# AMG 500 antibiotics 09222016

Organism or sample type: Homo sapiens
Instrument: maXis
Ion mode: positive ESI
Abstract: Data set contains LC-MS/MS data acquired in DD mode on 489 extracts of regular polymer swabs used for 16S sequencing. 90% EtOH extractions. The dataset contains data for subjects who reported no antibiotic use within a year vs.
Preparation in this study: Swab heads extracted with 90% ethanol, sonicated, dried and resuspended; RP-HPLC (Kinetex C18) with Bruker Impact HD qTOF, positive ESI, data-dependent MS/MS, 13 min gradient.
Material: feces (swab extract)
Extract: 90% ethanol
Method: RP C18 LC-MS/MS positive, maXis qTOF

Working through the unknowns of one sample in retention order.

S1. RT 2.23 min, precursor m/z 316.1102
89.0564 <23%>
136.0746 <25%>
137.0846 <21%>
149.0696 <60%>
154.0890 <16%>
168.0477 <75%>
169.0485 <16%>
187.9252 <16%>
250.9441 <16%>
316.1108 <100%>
Ion formula probably C16H18N3O2S+. This scan alone may not settle the call.

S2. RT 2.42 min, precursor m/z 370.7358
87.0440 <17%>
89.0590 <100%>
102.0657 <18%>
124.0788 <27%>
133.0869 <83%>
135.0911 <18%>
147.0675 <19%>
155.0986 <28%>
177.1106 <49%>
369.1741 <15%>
Small ions: 135.0911 C8H11N2+, 102.0657 C3H8N3O+, 89.0590 C4H9O2+, 87.0440 C4H7O2+. Commonly read as 89.0590 (polyethylene glycol unit), though other structures fit.

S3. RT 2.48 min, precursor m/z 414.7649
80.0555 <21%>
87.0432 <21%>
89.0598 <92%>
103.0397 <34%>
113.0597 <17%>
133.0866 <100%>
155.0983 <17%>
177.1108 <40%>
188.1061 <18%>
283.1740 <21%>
Small ions: 133.0866 C6H13O3+, 113.0597 C6H9O2+, 103.0397 C4H7O3+, 89.0598 C4H9O2+, 87.0432 C4H7O2+. Commonly read as 133.0866 (polyethylene glycol unit), 89.0598 (polyethylene glycol unit), though other structures fit.

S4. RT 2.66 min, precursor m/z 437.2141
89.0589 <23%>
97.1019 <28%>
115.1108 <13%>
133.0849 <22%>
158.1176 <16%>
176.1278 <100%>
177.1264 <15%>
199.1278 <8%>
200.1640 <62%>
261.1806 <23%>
Ion formula probably C18H33N2O10+.
Peaks: 89.0589 C4H9O2+ | 97.1019 C7H13+ | 115.1108 C7H15O+ | 133.0849 C6H13O3+ | 158.1176 C8H16NO2+ | 176.1278 C8H18NO3+ | 177.1264 C12H17O+ | 200.1640 C11H22NO2+ | 261.1806 C12H25N2O4+ (C6H8O6 lost)

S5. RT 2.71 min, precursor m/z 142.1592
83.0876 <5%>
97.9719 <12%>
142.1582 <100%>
Ion formula probably C9H20N+. May be an in-source fragment.

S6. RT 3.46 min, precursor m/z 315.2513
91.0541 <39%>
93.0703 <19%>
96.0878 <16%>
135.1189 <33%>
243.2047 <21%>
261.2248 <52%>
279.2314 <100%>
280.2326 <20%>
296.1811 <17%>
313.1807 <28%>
Ion formula probably C18H35O4+. This scan alone may not settle the call. Much of the strong signal is not assigned to this ion.

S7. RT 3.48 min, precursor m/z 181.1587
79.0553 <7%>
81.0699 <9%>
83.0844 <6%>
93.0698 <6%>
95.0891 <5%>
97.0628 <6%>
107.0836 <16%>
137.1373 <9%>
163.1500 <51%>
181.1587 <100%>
Likely formula C12H20O ([M+H]+, ion C12H21O+).

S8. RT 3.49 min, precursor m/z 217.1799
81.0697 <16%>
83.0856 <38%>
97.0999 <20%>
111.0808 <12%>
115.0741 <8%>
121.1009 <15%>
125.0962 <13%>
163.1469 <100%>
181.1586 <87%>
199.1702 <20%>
The ion is C12H25O3+. This ion alone may not settle the call.
Peaks: 81.0697 C6H9+ (C6H16O3 lost) | 83.0856 C6H11+ (C6H14O3 lost) | 111.0808 C7H11O+ (C5H14O2 lost) | 121.1009 C9H13+ (C3H12O3 lost) | 181.1586 C12H21O+ (2 H2O lost) | 199.1702 C12H23O2+ (H2O lost)

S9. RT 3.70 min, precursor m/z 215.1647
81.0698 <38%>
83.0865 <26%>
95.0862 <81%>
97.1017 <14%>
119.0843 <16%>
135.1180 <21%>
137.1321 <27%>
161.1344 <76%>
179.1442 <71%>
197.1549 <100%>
The ion is C12H23O3+. This ion alone may not settle the call.

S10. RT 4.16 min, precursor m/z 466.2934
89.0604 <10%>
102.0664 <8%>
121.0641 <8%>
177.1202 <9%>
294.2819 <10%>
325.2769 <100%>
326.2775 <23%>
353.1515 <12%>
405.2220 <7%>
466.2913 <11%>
The ion is C22H45NO7P+.

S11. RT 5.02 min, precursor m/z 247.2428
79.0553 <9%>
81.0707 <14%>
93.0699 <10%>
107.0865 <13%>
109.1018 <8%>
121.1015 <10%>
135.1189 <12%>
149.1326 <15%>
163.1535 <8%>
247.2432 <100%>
The ion is C18H31+. This scan alone may not settle the call.

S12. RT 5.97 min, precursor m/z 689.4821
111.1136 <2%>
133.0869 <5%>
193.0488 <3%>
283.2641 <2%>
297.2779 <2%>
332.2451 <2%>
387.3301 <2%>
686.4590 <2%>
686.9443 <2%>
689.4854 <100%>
No annotation.

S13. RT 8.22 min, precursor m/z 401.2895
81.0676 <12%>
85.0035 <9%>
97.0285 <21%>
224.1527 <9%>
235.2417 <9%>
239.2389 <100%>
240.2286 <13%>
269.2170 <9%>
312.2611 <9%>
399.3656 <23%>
Ion formula probably C22H41O6+. This scan alone may not settle the call.
